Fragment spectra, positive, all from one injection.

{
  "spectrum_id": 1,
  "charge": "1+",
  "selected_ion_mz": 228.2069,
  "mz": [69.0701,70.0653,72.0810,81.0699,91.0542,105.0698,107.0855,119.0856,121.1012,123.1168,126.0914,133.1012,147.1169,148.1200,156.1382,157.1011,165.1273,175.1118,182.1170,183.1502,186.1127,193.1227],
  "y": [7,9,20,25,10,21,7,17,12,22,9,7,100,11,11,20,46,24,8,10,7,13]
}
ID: Ion formula probably C12H26N3O+. The call may need more than this one scan. Observed at 2.9 min.

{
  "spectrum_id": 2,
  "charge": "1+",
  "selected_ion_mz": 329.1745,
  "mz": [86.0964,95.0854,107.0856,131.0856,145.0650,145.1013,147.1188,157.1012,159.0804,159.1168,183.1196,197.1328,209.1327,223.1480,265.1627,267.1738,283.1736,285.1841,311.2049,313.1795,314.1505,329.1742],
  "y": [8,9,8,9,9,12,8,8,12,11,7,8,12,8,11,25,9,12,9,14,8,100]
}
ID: Losses from the precursor: CO2 to 285.1841, C5H8O4 to 197.1328. Small ions: 159.1168 C12H15+, 157.1012 C12H13+, 145.1013 C11H13+, 131.0856 C10H11+, 107.0856 C8H11+, 95.0854 C7H11+, 86.0964 C5H12N+. Often a marker: 86.0964 (leucine or isoleucine immonium); isomers are possible. No confident formula. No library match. Observed at 3.0 min.

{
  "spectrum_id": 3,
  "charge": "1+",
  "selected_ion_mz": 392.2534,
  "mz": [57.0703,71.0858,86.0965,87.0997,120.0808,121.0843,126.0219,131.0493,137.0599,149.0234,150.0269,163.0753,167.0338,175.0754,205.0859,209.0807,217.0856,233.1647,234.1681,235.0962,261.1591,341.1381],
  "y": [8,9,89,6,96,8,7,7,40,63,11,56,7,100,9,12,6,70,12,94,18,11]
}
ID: Ion C21H34N3O4+, likely [M+H]+ of C21H33N3O4; structure open. Observed at 3.0 min.
Fragment ions: 57.0703: C4H9+ | 71.0858: C5H11+ | 86.0965: C5H12N+ | 120.0808: C8H10N+ | 131.0493: C9H7O+ | 137.0599: C8H9O2+ | 149.0234: C8H5O3+ | 163.0753: C10H11O2+ | 167.0338: C8H7O4+ | 175.0754: C11H11O2+ | 205.0859: C12H13O3+ | 209.0807: C11H13O4+ | 217.0856: C13H13O3+ | 233.1647: C14H21N2O+ | 235.0962: C13H15O4+ | 261.1591: C15H21N2O2+
Ranked candidates for C21H33N3O4 [M+H]+: Leu-Phe-Leu, CC(C)CC(N)C(=O)NC(Cc1ccccc1)C(=O)NC(CC(C)C)C(=O)O 9% | Leu-Phe-Ile, CCC(C)C(NC(=O)C(Cc1ccccc1)NC(=O)C(N)CC(C)C)C(=O)O 8% | Ile-Phe-Ile, CCC(C)C(N)C(=O)NC(Cc1ccccc1)C(=O)NC(C(=O)O)C(C)CC 7% | Ile-Phe-Leu, CCC(C)C(N)C(=O)NC(Cc1ccccc1)C(=O)NC(CC(C)C)C(=O)O 7% | Phe-Ile-Leu, CCC(C)C(NC(=O)C(N)Cc1ccccc1)C(=O)NC(CC(C)C)C(=O)O 4% | not listed 65%

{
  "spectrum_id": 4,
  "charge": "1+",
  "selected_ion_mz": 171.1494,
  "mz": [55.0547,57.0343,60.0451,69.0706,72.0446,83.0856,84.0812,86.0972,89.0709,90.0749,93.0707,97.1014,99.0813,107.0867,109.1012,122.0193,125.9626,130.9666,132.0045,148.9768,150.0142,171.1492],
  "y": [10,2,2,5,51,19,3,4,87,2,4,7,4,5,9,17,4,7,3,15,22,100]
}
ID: [M+H]+ of C9H18N2O; best candidate, uncertain: 3-Cyclohexyl-1,1-dimethylurea, CN(C)C(=O)NC1CCCCC1. Observed at 3.0 min.
Fragment ions: 55.0547: C4H7+ | 69.0706: C5H9+ | 72.0446: C3H6NO+ (loss of C6H13N) | 83.0856: C6H11+ (loss of C3H8N2O) | 86.0972: C5H12N+ (loss of C4H7NO) | 89.0709: C3H9N2O+ (loss of C6H10) | 93.0707: C7H9+ (loss of C2H10N2O) | 97.1014: C7H13+ (loss of C2H6N2O) | 99.0813: C6H11O+ (loss of C3H8N2) | 107.0867: C8H11+ (loss of CH8N2O) | 109.1012: C8H13+ (loss of CH6N2O) | 171.1492: precursor
Ranked candidates for C9H18N2O [M+H]+: 3-Cyclohexyl-1,1-dimethylurea, CN(C)C(=O)NC1CCCCC1 62% | not listed 38%

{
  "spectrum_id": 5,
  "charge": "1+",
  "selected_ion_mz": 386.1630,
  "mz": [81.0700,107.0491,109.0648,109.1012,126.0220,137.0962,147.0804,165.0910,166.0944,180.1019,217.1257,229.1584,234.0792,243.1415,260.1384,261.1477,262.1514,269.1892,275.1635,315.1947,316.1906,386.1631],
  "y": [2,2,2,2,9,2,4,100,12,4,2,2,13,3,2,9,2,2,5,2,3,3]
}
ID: [M+H]+ of C18H27NO6S; best candidate, uncertain: alpha-CEHC taurine, Cc1c(C)c2c(c(C)c1O)CCC(C)(CCC(=O)NCCS(=O)(=O)O)O2. Class: Benzopyrans. Observed at 3.0 min.
Fragment ions: 126.0220: C2H8NO3S+ | 147.0804: C10H11O+ | 165.0910: C10H13O2+ | 234.0792: C9H16NO4S+ | 261.1477: C16H21O3+ | 275.1635: C17H23O3+ | 386.1631: precursor
Ranked candidates for C18H27NO6S [M+H]+: alpha-CEHC taurine, Cc1c(C)c2c(c(C)c1O)CCC(C)(CCC(=O)NCCS(=O)(=O)O)O2 68% | not listed 32%

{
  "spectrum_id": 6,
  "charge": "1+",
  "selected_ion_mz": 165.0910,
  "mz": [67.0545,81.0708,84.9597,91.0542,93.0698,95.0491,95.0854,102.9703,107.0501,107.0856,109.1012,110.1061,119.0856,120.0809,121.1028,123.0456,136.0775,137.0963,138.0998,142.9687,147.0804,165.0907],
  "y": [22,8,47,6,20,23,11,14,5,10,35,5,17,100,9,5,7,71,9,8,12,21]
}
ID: Losses from the precursor: H2O to 147.0804, CO to 137.0963, CH2O2 to 119.0856. Small ions: 120.0809 C8H10N+, 119.0856 C9H11+, 109.1012 C8H13+, 107.0856 C8H11+, 107.0501 C7H7O+, 95.0854 C7H11+, 93.0698 C7H9+, 91.0542 C7H7+, 81.0708 C6H9+, 67.0545 C5H7+. Often a marker: 120.0809 (phenylalanine immonium); isomers are possible. No confident formula. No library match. Observed at 3.0 min.

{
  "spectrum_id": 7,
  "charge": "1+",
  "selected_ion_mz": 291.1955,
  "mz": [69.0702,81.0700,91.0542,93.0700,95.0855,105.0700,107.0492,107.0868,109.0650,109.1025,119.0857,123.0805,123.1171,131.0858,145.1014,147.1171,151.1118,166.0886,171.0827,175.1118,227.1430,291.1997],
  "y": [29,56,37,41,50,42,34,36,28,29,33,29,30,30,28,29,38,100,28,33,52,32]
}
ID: The ion is C18H27O3+. Observed at 3.0 min.
Fragment ions: 69.0702: C5H9+ | 81.0700: C6H9+ | 91.0542: C7H7+ | 93.0700: C7H9+ | 95.0855: C7H11+ | 105.0700: C8H9+ | 107.0492: C7H7O+ | 107.0868: C8H11+ | 109.0650: C7H9O+ | 109.1025: C8H13+ | 119.0857: C9H11+ | 123.0805: C8H11O+ | 123.1171: C9H15+ | 131.0858: C10H11+ | 145.1014: C11H13+ | 147.1171: C11H15+ | 151.1118: C10H15O+ | 175.1118: C12H15O+ | 227.1430: C16H19O+ (loss of C2H8O2)

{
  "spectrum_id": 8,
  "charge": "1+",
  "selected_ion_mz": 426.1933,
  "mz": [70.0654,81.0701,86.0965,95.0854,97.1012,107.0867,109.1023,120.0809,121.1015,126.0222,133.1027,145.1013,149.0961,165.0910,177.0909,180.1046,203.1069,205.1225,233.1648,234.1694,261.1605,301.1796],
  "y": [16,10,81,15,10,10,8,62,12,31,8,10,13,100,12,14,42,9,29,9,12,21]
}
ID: Ion formula probably C21H32NO6S+. Observed at 3.0 min.
Fragment ions: 70.0654: C4H8N+ | 81.0701: C6H9+ | 86.0965: C5H12N+ | 95.0854: C7H11+ | 97.1012: C7H13+ | 107.0867: C8H11+ | 109.1023: C8H13+ | 120.0809: C8H10N+ | 121.1015: C9H13+ | 126.0222: C2H8NO3S+ | 145.1013: C11H13+ | 149.0961: C10H13O+ | 165.0910: C10H13O2+ | 177.0909: C11H13O2+ | 180.1046: C7H18NO2S+ | 203.1069: C13H15O2+ | 205.1225: C13H17O2+ | 301.1796: C19H25O3+

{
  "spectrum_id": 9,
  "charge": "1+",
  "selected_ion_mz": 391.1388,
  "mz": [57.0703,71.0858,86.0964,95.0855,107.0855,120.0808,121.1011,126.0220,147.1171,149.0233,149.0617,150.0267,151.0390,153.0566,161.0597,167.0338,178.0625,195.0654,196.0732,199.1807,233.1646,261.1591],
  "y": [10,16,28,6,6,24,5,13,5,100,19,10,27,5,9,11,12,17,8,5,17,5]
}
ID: Small ions: 147.1171 C11H15+, 121.1011 C9H13+, 120.0808 C8H10N+, 107.0855 C8H11+, 95.0855 C7H11+, 86.0964 C5H12N+, 71.0858 C5H11+, 57.0703 C4H9+. Often a marker: 120.0808 (phenylalanine immonium), 86.0964 (leucine or isoleucine immonium); isomers are possible. No confident formula. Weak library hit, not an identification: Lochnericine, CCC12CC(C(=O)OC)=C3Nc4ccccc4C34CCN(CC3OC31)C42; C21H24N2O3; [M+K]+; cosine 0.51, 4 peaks. Observed at 3.0 min.

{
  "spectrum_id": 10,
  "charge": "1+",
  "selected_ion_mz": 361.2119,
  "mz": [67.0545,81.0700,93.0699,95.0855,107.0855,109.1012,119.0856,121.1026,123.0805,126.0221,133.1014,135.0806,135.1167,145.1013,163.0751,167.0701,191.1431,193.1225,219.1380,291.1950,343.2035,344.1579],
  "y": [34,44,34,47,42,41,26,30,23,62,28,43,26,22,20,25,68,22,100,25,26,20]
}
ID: Losses from the precursor: H2O to 343.2035. Tentative formulas, best first: C20H29N2O4+ (score 0.66, explains 95%). The first would be C20H28N2O4 as [M+H]+. If C20H29N2O4+: fragment formulas: 343.2035 C20H27N2O3+, 291.1950 C18H27O3+, 219.1380 C14H19O2+, 193.1225 C12H17O2+, 191.1431 C13H19O+, 167.0701 C9H11O3+, 163.0751 C10H11O2+, 145.1013 C11H13+, 135.1167 C10H15+, 135.0806 C9H11O+, 133.1014 C10H13+, 123.0805 C8H11O+, 119.0856 C9H11+, 109.1012 C8H13+, 107.0855 C8H11+, 95.0855 C7H11+, 93.0699 C7H9+, 81.0700 C6H9+, 67.0545 C5H7+. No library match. Observed at 3.0 min.

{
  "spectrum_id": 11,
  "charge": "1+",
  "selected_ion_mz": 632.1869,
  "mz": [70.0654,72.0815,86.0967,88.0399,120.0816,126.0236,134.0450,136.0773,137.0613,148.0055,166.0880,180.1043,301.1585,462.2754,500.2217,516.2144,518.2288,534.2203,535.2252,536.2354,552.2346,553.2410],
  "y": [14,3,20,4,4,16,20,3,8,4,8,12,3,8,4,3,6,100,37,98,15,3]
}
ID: Small ions: 86.0967 C5H12N+, 70.0654 C4H8N+. No confident formula. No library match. Observed at 3.1 min.

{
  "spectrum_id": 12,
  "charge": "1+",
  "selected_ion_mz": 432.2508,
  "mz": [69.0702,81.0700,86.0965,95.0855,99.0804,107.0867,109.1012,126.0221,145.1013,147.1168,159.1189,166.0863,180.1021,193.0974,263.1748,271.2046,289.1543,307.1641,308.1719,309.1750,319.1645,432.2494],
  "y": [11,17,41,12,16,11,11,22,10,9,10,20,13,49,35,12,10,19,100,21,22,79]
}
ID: Ion formula probably C23H34N3O5+. This ion alone may not settle the call. Observed at 3.1 min.
Fragment ions: 69.0702: C5H9+ | 81.0700: C6H9+ | 86.0965: C5H12N+ | 95.0855: C7H11+ | 99.0804: C6H11O+ | 107.0867: C8H11+ | 109.1012: C8H13+ | 145.1013: C11H13+ | 147.1168: C11H15+ | 166.0863: C9H12NO2+ | 180.1021: C10H14NO2+ | 193.0974: C10H13N2O2+ | 263.1748: C15H23N2O2+ | 271.2046: C19H27O+ | 289.1543: C16H21N2O3+ | 307.1641: C16H23N2O4+ | 319.1645: C17H23N2O4+ | 432.2494: precursor

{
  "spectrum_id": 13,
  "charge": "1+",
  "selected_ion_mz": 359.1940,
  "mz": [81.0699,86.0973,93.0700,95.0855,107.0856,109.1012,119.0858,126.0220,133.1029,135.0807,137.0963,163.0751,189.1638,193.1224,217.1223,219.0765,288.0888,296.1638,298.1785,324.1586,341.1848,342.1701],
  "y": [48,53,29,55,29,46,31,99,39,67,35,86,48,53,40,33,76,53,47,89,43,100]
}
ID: The ion is C20H27N2O4+. This scan alone may not settle the call. Observed at 3.1 min.
Fragment ions: 81.0699: C6H9+ | 86.0973: C5H12N+ | 93.0700: C7H9+ | 95.0855: C7H11+ | 107.0856: C8H11+ | 109.1012: C8H13+ | 119.0858: C9H11+ | 135.0807: C9H11O+ | 137.0963: C9H13O+ | 163.0751: C10H11O2+ | 189.1638: C14H21+ | 193.1224: C12H17O2+ | 217.1223: C14H17O2+ | 219.0765: C11H11N2O3+ | 296.1638: C19H22NO2+ (loss of CH5NO2) | 298.1785: C19H24NO2+ (loss of CH3NO2) | 324.1586: C20H22NO3+ (loss of H2O + NH3) | 341.1848: C20H25N2O3+ (loss of H2O) | 342.1701: C20H24NO4+ (loss of NH3)

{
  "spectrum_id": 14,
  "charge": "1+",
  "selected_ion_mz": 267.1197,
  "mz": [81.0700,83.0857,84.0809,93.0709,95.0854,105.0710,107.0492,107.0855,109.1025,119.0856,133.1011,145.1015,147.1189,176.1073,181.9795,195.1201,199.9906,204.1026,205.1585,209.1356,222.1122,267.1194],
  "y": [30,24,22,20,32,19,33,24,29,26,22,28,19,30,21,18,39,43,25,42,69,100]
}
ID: Small ions: 109.1025 C8H13+, 107.0855 C8H11+, 105.0710 C8H9+, 95.0854 C7H11+, 93.0709 C7H9+, 84.0809 C5H10N+, 83.0857 C6H11+, 81.0700 C6H9+. Often a marker: 84.0809 (lysine or pipecolate immonium); isomers are possible. No confident formula. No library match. Observed at 3.1 min.

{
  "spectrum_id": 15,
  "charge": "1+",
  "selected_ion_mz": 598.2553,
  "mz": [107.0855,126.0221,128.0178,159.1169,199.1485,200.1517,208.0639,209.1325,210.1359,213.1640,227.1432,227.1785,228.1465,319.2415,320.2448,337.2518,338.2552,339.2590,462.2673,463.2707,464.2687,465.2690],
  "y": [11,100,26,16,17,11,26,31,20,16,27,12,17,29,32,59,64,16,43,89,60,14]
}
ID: Small ions: 159.1169 C12H15+, 107.0855 C8H11+. No confident formula. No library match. Observed at 3.1 min.

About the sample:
Organism: Mus musculus
Mass spectrometer: Q-Exactive
Preparation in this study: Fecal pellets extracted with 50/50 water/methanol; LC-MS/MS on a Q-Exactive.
Time: collection 7
Setting: On counter
Medium: high-fat diet
Latitude and longitude as deposited: 32.84 N, 117.26 W
Material: feces
Genotype: LDLR knockout
Extract: 50/50 water/methanol
Treatment: room air control
Cage: 4
Dose: 8 weeks
Project: Mouse Fecal Metabolites
Tags: Mouse, Fecal, Feces
